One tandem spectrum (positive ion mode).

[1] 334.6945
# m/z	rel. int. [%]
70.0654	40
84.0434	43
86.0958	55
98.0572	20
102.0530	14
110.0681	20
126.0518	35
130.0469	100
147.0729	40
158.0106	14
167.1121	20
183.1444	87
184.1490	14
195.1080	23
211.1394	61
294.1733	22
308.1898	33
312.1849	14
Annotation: Fragments with one fitting formula: 86.0958 C5H12N+, 70.0654 C4H8N+. Commonly read as 86.0958 (leucine or isoleucine immonium), 70.0654 (proline immonium), though other structures fit. No formula scored well. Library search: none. RT = 217 s

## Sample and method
Source given for the study: food metagenome
Instrument: maXis
Method: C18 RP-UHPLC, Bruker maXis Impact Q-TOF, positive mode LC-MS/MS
Material: food and beverage
Extract: ethanol
Title: Global Foodomics dataset 3500
Keywords: food
